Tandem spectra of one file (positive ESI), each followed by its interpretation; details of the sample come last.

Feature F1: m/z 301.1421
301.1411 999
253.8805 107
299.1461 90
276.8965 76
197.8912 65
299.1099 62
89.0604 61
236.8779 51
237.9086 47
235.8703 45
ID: Small ions: 89.0604 C4H9O2+. Often a marker: 89.0604 (polyethylene glycol unit); isomers are possible. No confident formula. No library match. Observed at 393 s.

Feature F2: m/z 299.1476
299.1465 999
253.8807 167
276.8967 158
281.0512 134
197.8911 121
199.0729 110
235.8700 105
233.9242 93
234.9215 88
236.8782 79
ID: No confident formula. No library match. Observed at 392 s.

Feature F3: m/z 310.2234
101.0602 999 C5H9O2+
254.1072 187
59.0499 76 C3H7O+
237.1101 58
293.1953 57
251.1259 56
149.0237 50
123.0420 49
102.0636 43
181.0838 40
ID: Tentative composition C14H32NO6+. Confidence 0.84. Observed at 390 s.

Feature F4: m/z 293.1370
293.1361 999 C14H22NaO5+ precursor
235.0945 145 C11H16NaO4+
90.9773 76
237.1097 72 C11H18NaO4+
101.0602 60 C5H9O2+
157.0497 54 C7H9O4+
149.0237 53 C8H5O3+
291.1570 50
80.9485 36
251.0469 33
ID: Tentative composition C14H22NaO5+. Confidence 0.88. Observed at 377 s.

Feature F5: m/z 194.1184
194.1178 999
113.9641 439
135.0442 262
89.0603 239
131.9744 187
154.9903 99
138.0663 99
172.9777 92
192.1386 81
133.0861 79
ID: Likely formula C11H15NO2 ([M+H]+, ion C11H16NO2+). Observed at 390 s.

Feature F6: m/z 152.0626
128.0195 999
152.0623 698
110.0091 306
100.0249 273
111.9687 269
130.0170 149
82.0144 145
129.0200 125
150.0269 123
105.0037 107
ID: No confident formula. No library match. Observed at 388 s.

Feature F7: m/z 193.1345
75.0560 999 C2H7N2O+
91.0548 994 C7H7+
119.0859 713 C9H11+
193.1336 628 C11H17N2O+ precursor
128.0196 449
135.0443 384
89.0603 174
58.0659 141 C3H8N+
110.0092 106
119.0495 91 C8H7O+
ID: Tentatively 1-methyl-1-(1-phenylpropan-2-yl)urea, CC(Cc1ccccc1)N(C)C(N)=O (C11H16N2O, [M+H]+). Likely class: Benzene and substituted derivatives. Confidence 0.58. Observed at 363 s.
Possible structures for C11H16N2O [M+H]+ (probability): 1-methyl-1-(1-phenylpropan-2-yl)urea, CC(Cc1ccccc1)N(C)C(N)=O 58%; other 42%

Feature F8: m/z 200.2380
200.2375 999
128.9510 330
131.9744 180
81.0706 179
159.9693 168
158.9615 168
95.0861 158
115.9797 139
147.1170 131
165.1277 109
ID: Tentative composition C13H30N+. Observed at 390 s.

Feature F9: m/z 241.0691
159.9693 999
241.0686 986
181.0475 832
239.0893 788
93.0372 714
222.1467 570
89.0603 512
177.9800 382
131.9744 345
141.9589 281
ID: Composition C9H14NaO6+; not identified further. Observed at 389 s.

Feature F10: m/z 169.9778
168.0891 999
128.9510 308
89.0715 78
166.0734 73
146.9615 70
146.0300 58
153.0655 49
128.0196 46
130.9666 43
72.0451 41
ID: Reads as iron adduct ion (FeC4H6N2O2+). Confidence 0.97. Observed at 388 s.

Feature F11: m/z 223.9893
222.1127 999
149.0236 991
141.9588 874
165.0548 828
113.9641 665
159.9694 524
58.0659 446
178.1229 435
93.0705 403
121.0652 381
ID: No confident formula. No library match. Observed at 376 s.

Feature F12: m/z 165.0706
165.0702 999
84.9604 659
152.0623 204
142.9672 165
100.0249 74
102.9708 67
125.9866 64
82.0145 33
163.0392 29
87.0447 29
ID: Tentative composition C13H9+. The call may need more than this one scan. Observed at 387 s.

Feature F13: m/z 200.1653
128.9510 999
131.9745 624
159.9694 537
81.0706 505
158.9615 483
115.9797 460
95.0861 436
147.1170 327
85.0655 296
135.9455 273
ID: Tentative composition C11H22NO2+. A better scan would help confirm this. Observed at 389 s.

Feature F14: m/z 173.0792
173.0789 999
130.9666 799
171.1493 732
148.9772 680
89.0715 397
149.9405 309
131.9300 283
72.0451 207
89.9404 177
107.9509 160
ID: Tentative composition C6H14NaO4+. The call may need more than this one scan. Much of the strong signal is not assigned to this ion. Observed at 389 s.

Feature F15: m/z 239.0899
239.0893 999 C10H16NaO5+ precursor
89.0603 420 C4H9O2+
181.0475 271 C7H10NaO4+
133.0862 204 C6H13O3+
93.0372 192
73.0291 169 C3H5O2+
237.1467 145
237.1108 119
159.0655 115 C7H11O4+
113.0601 108 C6H9O2+
ID: Tentative composition C10H16NaO5+. Confidence 0.60. Observed at 384 s.

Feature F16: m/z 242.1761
159.9694 999
181.0473 856
161.1327 828 C12H17+
93.0373 751
179.1433 639 C12H19O+
242.1754 534 C13H24NO3+ precursor
95.0862 434 C7H11+
113.0602 425 C6H9O2+
131.9746 424
225.1486 424 C13H21O3+
ID: Tentative composition C13H24NO3+. Confidence 0.63. Observed at 386 s.

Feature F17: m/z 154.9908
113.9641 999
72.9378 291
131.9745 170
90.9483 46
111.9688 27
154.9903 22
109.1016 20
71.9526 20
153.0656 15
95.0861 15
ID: Likely inorganic or metal-containing ion. Confidence 0.80. Observed at 388 s.

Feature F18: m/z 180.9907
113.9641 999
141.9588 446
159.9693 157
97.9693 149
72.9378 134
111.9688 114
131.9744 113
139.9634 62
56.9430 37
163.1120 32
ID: Likely inorganic or metal-containing ion. Confidence 0.80. Observed at 368 s.

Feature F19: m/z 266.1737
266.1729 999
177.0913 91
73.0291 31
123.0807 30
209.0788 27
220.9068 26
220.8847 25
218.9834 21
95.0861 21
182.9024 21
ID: Small ions: 123.0807 C8H11O+, 95.0861 C7H11+, 73.0291 C3H5O2+. No confident formula. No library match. Observed at 378 s.

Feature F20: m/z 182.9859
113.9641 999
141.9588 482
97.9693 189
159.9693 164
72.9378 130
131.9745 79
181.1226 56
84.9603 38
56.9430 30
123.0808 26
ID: Likely inorganic or metal-containing ion. Confidence 0.80. Observed at 399 s.

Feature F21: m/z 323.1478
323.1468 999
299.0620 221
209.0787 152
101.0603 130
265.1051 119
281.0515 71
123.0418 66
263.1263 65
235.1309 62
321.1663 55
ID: Neutral losses: C2H4O2 to 263.1263. Small ions: 101.0603 C5H9O2+. No confident formula. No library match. Observed at 385 s.

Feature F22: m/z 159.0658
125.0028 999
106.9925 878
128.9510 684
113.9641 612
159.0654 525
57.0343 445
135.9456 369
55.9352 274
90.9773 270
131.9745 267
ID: Composition C7H11O4+; not identified further. Possibly formed in the source. Much of the strong signal is not assigned to this ion. Observed at 380 s.

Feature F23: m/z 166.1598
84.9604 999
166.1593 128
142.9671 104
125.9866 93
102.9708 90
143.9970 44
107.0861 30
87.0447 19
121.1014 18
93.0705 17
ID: Tentative composition C11H20N+. Possibly formed in the source. Much of the strong signal is not assigned to this ion. Observed at 398 s.

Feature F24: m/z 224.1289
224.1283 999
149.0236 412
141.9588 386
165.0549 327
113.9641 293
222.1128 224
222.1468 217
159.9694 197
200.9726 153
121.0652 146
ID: Tentative composition C12H18NO3+. This ion alone may not settle the call. Observed at 387 s.

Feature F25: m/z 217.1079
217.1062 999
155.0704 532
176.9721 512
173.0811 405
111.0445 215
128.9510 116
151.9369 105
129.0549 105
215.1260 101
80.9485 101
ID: Small ions: 129.0549 C6H9O3+, 111.0445 C6H7O2+. No confident formula. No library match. Observed at 378 s.

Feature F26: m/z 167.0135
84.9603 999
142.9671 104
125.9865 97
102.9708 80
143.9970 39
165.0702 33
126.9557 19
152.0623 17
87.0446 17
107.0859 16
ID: Likely inorganic or metal-containing ion. Confidence 0.80. Observed at 378 s.

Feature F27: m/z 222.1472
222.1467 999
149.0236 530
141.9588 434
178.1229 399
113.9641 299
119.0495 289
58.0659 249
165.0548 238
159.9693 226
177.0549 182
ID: Small ions: 58.0659 C3H8N+. No confident formula. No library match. Observed at 388 s.

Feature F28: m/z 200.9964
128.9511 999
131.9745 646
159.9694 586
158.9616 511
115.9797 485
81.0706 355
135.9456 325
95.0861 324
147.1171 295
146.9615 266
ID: Likely inorganic or metal-containing ion. Confidence 0.80. Observed at 388 s.

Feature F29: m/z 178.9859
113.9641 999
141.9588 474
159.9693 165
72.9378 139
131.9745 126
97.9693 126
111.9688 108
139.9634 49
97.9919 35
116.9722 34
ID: Likely inorganic or metal-containing ion. Confidence 0.80. Observed at 374 s.

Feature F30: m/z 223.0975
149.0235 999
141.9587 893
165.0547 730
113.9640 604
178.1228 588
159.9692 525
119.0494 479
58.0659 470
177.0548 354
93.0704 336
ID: Likely formula C12H14O4 ([M+H]+, ion C12H15O4+). Observed at 364 s.

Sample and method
Acquired on: Q Exactive HF-X
Run type: blank
Method: positive mode, MS2, Q Exactive HF-X
Study: DOM Interlab-LCMS 2021 - lab 18
Tags: DOM, Interlab LCMS
